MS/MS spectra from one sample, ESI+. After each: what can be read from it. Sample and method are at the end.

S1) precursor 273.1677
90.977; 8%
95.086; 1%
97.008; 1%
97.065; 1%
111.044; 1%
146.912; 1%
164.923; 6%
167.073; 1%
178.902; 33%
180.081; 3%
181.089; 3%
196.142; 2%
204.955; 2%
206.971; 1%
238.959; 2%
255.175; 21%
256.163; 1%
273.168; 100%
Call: Composition C12H26NaO5+; not identified further. This ion alone may not settle the call. The spectrum may be mixed. Eluted at 32.2 min. Energy setting: 27.5.

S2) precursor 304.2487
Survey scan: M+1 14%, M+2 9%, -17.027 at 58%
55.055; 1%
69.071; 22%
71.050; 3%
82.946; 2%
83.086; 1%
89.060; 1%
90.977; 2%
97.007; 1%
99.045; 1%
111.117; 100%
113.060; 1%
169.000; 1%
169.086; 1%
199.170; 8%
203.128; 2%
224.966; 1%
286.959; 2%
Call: Likely 2,2,4-Trimethyl-1,3-pentadienol diisobutyrate, CC(C)C(=O)OCC(C)(C)C(OC(=O)C(C)C)C(C)C (C16H30O4, [M+NH4]+). Estimated probability 0.88. Eluted at 32.2 min. Energy setting: 27.5.
Peak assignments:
- m/z 69.071 C5H9+
- m/z 111.117 C8H15+
- m/z 199.170 C12H23O2+
Possible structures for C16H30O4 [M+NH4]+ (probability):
- 2,2,4-Trimethyl-1,3-pentadienol diisobutyrate, CC(C)C(=O)OCC(C)(C)C(OC(=O)C(C)C)C(C)C: 0.88
- (3-butanoyloxy-2,2,4-trimethylpentyl) butanoate, CCCC(=O)OCC(C)(C)C(OC(=O)CCC)C(C)C: 0.04
- not listed: 0.08

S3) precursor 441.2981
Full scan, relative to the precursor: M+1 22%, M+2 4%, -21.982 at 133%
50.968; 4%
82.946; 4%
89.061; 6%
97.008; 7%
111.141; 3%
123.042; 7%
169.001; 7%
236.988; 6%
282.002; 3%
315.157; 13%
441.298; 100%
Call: Composition C26H42NaO4+; not identified further. This ion alone may not settle the call. Eluted at 32.2 min. Energy setting: 27.5.

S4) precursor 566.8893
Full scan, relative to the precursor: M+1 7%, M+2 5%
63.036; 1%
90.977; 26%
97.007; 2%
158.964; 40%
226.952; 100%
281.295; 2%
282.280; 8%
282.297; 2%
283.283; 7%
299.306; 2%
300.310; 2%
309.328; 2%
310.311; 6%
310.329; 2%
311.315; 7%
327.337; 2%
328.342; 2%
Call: Reads as salt cluster ion (C8O8F12Na5+). Estimated probability 0.82. Eluted at 32.2 min. Energy setting: 27.5.

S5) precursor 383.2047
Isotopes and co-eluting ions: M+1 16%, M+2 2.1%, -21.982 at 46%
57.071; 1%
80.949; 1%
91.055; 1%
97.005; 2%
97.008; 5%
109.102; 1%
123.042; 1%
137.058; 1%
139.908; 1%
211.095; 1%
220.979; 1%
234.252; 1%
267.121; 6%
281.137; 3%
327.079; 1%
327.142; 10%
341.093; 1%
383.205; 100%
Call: [M+Na]+ of C18H32O7; probably Tributyl citrate, CCCCOC(=O)CC(O)(CC(=O)OCCCC)C(=O)OCCCC or a near isomer. Class: Carboxylic acids and derivatives. Estimated probability 0.89. Eluted at 32.3 min. Energy setting: 27.5.
Peak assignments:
- m/z 57.071 C4H9+
- m/z 91.055 C7H7+
- m/z 109.102 C8H13+
- m/z 123.042 C5H8NaO2+
- m/z 137.058 C6H10NaO2+
- m/z 211.095 C9H16NaO4+
- m/z 267.121 C12H20NaO5+
- m/z 281.137 C13H22NaO5+
- m/z 327.142 C14H24NaO7+ (loss of C4H8)
- m/z 383.205 C18H32NaO7+ precursor
Possible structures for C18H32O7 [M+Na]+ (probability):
- Tributyl citrate, CCCCOC(=O)CC(O)(CC(=O)OCCCC)C(=O)OCCCC: 0.39
- tris(2-methylpropyl) 2-hydroxypropane-1,2,3-tricarboxylate, CC(C)COC(=O)CC(O)(CC(=O)OCC(C)C)C(=O)OCC(C)C: 0.07
- not listed: 0.54

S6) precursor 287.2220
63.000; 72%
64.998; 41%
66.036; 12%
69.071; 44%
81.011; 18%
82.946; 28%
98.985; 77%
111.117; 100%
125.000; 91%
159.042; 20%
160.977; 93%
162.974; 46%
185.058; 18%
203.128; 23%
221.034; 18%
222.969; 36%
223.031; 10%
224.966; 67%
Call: Likely formula C16H30O4 ([M+H]+, ion C16H31O4+). Much of the strong signal is not assigned to this ion. The spectrum may be mixed. Eluted at 32.3 min. Energy setting: 27.5.

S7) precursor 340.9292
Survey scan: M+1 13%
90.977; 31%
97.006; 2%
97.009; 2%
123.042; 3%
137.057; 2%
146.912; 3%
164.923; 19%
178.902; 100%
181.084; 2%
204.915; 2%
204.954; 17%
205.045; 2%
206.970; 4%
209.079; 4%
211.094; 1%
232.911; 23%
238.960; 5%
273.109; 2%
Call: Reads as inorganic or metal-containing ion. Estimated probability 0.80. Eluted at 32.2 min. Energy setting: 27.5.

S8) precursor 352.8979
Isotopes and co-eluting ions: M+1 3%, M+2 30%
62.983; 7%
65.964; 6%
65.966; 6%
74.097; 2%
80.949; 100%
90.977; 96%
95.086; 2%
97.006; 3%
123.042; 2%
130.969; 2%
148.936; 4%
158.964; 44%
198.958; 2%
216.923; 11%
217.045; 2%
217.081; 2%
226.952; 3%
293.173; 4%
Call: Reads as inorganic or metal-containing ion. Estimated probability 0.80. Eluted at 32.3 min. Energy setting: 27.5.

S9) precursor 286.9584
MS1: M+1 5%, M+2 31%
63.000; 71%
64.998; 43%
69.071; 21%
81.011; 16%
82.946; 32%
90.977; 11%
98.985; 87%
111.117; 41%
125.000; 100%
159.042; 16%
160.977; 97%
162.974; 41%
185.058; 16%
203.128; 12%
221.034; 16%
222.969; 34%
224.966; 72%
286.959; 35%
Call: [M+H]+ of C6H12Cl3O4P: Tris(2-chloroethyl) phosphate, O=P(OCCCl)(OCCCl)OCCCl. The selected precursor is its M+2 isotope peak. Estimated probability 0.92. Eluted at 32.2 min. Energy setting: 27.5.

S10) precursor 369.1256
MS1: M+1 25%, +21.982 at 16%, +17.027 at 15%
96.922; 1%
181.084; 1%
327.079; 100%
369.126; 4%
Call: Tentatively 2-Isopropylphenyl diphenyl phosphate, CC(C)c1ccccc1OP(=O)(Oc1ccccc1)Oc1ccccc1 or a related isomer (C21H21O4P, [M+H]+). Estimated probability 0.63. Eluted at 32.2 min. Energy setting: 27.5.
Peak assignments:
- m/z 327.079 C18H16O4P+ (loss of C3H6)
- m/z 369.126 C21H22O4P+ precursor
Possible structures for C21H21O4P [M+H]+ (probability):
- 2-Isopropylphenyl diphenyl phosphate, CC(C)c1ccccc1OP(=O)(Oc1ccccc1)Oc1ccccc1: 0.13
- diphenyl (4-propan-2-ylphenyl) phosphate, CC(C)c1ccc(OP(=O)(Oc2ccccc2)Oc2ccccc2)cc1: 0.04
- not listed: 0.83

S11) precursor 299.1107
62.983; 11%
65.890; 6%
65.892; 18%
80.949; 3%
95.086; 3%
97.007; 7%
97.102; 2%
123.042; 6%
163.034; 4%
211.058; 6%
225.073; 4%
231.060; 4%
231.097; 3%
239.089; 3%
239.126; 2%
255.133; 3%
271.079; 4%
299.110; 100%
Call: Composition C12H20NaO7+; not identified further. The spectrum may be mixed. Eluted at 32.2 min. Energy setting: 27.5.

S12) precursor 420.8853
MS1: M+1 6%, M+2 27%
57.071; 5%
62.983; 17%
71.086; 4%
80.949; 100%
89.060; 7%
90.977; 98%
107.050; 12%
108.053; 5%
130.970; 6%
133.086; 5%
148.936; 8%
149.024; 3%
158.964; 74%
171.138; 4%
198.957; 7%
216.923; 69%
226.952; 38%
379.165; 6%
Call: Reads as inorganic or metal-containing ion. Estimated probability 0.80. Eluted at 32.2 min. Energy setting: 27.5.

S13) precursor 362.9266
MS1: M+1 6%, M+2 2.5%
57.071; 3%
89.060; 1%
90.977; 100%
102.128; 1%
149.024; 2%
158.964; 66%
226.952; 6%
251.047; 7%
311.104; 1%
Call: Reads as salt cluster ion (C5H5O10Na6+). Estimated probability 0.94. Eluted at 32.3 min. Energy setting: 27.5.

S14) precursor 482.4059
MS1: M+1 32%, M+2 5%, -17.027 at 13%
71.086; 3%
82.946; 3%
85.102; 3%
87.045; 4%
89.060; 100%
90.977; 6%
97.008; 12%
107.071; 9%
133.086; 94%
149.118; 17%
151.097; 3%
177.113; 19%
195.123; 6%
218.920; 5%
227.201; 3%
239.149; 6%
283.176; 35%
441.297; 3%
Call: Likely formula C25H52O7 ([M+NH4]+, ion C25H56NO7+). Class: Organooxygen compounds. Estimated probability 0.90. Eluted at 32.3 min. Energy setting: 27.5.
Peak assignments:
- m/z 107.071 C4H11O3+
- m/z 149.118 C7H17O3+
- m/z 195.123 C8H19O5+
- m/z 239.149 C10H23O6+
- m/z 283.176 C12H27O7+
Possible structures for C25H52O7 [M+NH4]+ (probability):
- CCCCCCCCCCCCCOCCOCCOCCOCCOCCOCCO: 0.27
- CCCCCCCCCCCC(C)OCCOCCOCCOCCOCCOCCO (in silico): 0.08
- not listed: 0.65

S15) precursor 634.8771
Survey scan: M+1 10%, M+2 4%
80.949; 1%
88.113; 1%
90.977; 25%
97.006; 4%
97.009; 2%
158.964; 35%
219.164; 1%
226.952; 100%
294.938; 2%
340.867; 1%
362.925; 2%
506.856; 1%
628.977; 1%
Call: Reads as inorganic or metal-containing ion. Estimated probability 0.80. Eluted at 32.3 min. Energy setting: 27.5.

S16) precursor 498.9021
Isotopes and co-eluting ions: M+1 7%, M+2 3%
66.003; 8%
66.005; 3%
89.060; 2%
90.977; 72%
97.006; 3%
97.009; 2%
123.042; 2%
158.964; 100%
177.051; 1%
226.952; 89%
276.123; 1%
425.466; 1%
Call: Reads as salt cluster ion (C7H3O10F6Na6+). Estimated probability 0.96. Eluted at 32.3 min. Energy setting: 27.5.

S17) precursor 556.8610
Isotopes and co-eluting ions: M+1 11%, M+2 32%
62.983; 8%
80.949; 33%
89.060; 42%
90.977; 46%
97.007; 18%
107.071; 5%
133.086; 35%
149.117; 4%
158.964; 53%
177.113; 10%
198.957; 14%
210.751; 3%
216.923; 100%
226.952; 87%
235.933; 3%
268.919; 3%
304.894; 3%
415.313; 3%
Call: Reads as inorganic or metal-containing ion. Estimated probability 0.80. Eluted at 32.2 min. Energy setting: 27.5.

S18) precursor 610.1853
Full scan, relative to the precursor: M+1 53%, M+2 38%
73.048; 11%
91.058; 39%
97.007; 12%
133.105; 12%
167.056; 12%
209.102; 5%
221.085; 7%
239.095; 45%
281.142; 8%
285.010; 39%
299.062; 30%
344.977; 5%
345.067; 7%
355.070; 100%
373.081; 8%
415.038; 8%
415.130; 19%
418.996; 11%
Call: Reads as siloxane background ion. Estimated probability 0.95. Eluted at 32.2 min. Energy setting: 27.5.

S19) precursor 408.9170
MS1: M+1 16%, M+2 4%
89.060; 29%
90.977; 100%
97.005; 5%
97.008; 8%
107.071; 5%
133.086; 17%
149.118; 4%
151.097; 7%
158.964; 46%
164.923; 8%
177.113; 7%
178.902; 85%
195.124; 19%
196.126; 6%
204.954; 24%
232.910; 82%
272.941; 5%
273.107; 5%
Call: Reads as inorganic or metal-containing ion. Estimated probability 0.80. Eluted at 32.2 min. Energy setting: 27.5.

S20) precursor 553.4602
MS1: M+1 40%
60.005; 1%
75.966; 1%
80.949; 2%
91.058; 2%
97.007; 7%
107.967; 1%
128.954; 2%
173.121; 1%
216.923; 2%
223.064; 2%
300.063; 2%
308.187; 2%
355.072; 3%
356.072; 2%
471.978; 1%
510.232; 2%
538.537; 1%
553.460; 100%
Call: Composition C35H62NaO3+; not identified further. This ion alone may not settle the call. Eluted at 32.3 min. Energy setting: 27.5.

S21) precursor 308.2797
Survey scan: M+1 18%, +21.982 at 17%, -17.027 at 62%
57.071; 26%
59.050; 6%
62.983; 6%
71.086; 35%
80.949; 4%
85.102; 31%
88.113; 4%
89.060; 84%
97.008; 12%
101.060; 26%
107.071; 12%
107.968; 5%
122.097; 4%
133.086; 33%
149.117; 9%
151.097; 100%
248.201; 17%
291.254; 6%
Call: Tentatively 2-[2-(2-decoxyethoxy)ethoxy]ethanol, CCCCCCCCCCOCCOCCOCCO or a related isomer (C16H34O4, [M+NH4]+). Class: Organooxygen compounds. Estimated probability 0.51. Eluted at 32.2 min. Energy setting: 27.5.
Peak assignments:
- m/z 57.071 C4H9+
- m/z 59.050 C3H7O+
- m/z 71.086 C5H11+
- m/z 85.102 C6H13+
- m/z 101.060 C5H9O2+
- m/z 107.071 C4H11O3+
- m/z 149.117 C7H17O3+
- m/z 151.097 C6H15O4+
- m/z 291.254 C16H35O4+ (loss of NH3)
Possible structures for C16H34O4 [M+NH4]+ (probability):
- 2-[2-(2-decoxyethoxy)ethoxy]ethanol, CCCCCCCCCCOCCOCCOCCO: 0.39
- 2-[2-(2-decan-2-yloxyethoxy)ethoxy]ethanol, CCCCCCCCC(C)OCCOCCOCCO: 0.18
- not listed: 0.43

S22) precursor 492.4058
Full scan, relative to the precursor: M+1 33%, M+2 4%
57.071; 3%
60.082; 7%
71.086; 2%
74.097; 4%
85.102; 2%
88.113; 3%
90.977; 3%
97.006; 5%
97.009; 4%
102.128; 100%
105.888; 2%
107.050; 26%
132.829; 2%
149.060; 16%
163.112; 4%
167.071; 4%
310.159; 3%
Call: Best ion formula, uncertain: C30H54NO4+. Estimated probability 0.88. Eluted at 32.3 min. Energy setting: 27.5.
Peak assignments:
- m/z 107.050 C7H7O+
- m/z 149.060 C9H9O2+

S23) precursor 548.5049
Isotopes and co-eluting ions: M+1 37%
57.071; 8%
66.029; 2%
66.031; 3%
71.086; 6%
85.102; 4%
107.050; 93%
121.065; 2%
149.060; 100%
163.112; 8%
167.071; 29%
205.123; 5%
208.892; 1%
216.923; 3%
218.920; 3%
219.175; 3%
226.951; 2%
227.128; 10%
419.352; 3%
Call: [M+NH4]+ of C35H62O3; probably Irganox 1076, CCCCCCCCCCCCCCCCCCOC(=O)CCc1cc(C(C)(C)C)c(O)c(C(C)(C)C)c1 or a near isomer. Class: Fatty Acyls. Estimated probability 0.83. Eluted at 32.3 min. Energy setting: 27.5.
Peak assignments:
- m/z 57.071 C4H9+
- m/z 71.086 C5H11+
- m/z 107.050 C7H7O+
- m/z 149.060 C9H9O2+
- m/z 163.112 C11H15O+
- m/z 167.071 C9H11O3+
- m/z 205.123 C13H17O2+
Possible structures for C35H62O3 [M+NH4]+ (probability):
- Irganox 1076, CCCCCCCCCCCCCCCCCCOC(=O)CCc1cc(C(C)(C)C)c(O)c(C(C)(C)C)c1: 0.83
- not listed: 0.17

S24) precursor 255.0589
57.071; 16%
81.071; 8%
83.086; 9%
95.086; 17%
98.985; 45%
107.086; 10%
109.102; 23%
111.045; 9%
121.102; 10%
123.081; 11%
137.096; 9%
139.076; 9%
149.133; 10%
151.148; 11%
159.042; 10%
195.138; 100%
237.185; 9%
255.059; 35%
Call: Unassigned. The spectrum may be mixed. Eluted at 32.2 min. Energy setting: 27.5.

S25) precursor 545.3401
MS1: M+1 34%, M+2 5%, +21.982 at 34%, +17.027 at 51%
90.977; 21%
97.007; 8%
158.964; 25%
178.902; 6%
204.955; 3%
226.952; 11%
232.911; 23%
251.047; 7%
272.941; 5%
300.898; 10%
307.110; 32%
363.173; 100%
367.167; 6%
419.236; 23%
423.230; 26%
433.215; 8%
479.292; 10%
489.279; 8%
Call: Formula candidates: C32H50O5P+ (56% of fragment height). Eluted at 32.3 min. Energy setting: 27.5.

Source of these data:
Organism or sample type: Homo sapiens
Acquired on: Thermo Q Exactive Orbitrap
Study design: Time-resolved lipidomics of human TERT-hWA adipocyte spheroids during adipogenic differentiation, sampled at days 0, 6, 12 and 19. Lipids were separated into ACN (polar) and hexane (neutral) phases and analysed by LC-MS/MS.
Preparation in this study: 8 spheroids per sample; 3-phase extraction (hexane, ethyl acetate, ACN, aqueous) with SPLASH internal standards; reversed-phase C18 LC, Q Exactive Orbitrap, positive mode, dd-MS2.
Time: day 19
Treatment: adipogenic differentiation cocktail
Strain: TERT-hWA
Material: Adipocyte spheroids
Extract: ACN phase
Method: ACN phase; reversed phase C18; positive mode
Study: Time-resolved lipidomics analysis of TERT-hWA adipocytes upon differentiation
